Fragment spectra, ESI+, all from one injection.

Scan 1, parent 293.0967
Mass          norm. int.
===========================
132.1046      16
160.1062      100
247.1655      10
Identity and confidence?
Composition C10H17N2O8+; not identified further. This scan alone may not settle the call. It comes off at 2.0 min.

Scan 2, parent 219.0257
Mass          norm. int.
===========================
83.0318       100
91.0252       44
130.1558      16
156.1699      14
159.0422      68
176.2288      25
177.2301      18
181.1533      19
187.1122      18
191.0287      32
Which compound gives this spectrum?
Likely inorganic or metal-containing ion. This scan alone may not settle the call. (p = 0.76). It comes off at 2.0 min.

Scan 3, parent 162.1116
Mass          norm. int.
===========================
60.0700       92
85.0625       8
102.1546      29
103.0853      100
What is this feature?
Ion formula probably C7H16NO3+. This scan alone may not settle the call. Some main peaks are unassigned, so the spectrum may be mixed. It comes off at 2.1 min.

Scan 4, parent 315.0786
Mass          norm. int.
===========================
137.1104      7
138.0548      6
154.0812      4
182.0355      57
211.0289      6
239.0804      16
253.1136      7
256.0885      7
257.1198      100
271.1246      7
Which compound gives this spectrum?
Ion formula probably C10H16N2NaO8+. This scan alone may not settle the call. Some main peaks are unassigned, so the spectrum may be mixed. It comes off at 2.1 min.

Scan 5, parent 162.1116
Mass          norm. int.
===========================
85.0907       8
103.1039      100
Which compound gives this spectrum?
Ion formula probably C7H16NO3+. This scan alone may not settle the call. Some main peaks are unassigned, so the spectrum may be mixed. It comes off at 2.1 min.

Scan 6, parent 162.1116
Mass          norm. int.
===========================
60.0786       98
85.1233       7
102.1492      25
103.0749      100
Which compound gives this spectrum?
Ion formula probably C7H16NO3+. This scan alone may not settle the call. Some main peaks are unassigned, so the spectrum may be mixed. It comes off at 2.2 min.

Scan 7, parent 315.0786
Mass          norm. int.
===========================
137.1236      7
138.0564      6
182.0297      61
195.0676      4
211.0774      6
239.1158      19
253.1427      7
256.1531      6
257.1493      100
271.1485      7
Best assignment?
Ion formula probably C10H16N2NaO8+. This scan alone may not settle the call. Some main peaks are unassigned, so the spectrum may be mixed. It comes off at 2.5 min.

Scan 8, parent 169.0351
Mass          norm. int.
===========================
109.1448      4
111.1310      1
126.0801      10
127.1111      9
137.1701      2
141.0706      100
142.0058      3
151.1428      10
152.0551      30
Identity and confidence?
Ion formula probably C5H5N4O3+. This scan alone may not settle the call. Some main peaks are unassigned, so the spectrum may be mixed. It comes off at 3.0 min.

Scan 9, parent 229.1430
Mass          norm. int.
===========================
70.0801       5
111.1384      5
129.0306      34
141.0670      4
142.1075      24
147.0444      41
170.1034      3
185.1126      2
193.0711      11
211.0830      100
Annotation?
Ion formula probably C12H21O4+. This scan alone may not settle the call. Some main peaks are unassigned, so the spectrum may be mixed. It comes off at 3.4 min.

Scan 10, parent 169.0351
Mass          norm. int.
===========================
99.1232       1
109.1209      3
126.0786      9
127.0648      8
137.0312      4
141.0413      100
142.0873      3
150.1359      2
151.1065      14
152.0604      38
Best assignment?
Likely Uric acid, O=c1[nH]c(=O)c2[nH]c(O)nc2[nH]1 (C5H4N4O3, [M+H]+). This scan alone may not settle the call. (p = 0.73). It comes off at 3.9 min.
Peak formulas, by exact mass: m/z 141.0413 C4H5N4O2+ loss of CO
Possible structures for C5H4N4O3 [M+H]+ (probability): Uric acid, O=c1[nH]c(=O)c2[nH]c(O)nc2[nH]1 (0.73) | something else (0.27)

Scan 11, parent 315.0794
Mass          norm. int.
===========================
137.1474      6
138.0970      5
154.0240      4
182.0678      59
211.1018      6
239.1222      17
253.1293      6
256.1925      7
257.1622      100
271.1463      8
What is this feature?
Composition C10H16N2NaO8+; not identified further. This scan alone may not settle the call. Some main peaks are unassigned, so the spectrum may be mixed. It comes off at 4.2 min.

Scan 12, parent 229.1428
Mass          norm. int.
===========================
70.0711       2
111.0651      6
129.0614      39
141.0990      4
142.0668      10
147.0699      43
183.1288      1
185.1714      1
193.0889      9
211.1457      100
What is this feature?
Ion formula probably C12H21O4+. This scan alone may not settle the call. Some main peaks are unassigned, so the spectrum may be mixed. It comes off at 4.6 min.

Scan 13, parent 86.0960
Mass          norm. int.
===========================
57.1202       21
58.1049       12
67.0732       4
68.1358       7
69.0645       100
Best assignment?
Ion formula probably C5H12N+. This scan alone may not settle the call. Some main peaks are unassigned, so the spectrum may be mixed. It comes off at 4.8 min.

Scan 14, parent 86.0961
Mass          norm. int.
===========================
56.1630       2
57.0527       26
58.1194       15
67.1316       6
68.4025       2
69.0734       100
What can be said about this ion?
Composition C5H12N+; not identified further. This scan alone may not settle the call. It comes off at 4.8 min.

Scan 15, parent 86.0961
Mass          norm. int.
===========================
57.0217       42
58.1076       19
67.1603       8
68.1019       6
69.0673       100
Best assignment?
Composition C5H12N+; not identified further. This scan alone may not settle the call. It comes off at 4.9 min.

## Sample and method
Species: Homo sapiens
Mass spectrometer: LTQ Orbitrap Velos (Thermo Scientific)
Run details: material: maternal plasma
Dataset: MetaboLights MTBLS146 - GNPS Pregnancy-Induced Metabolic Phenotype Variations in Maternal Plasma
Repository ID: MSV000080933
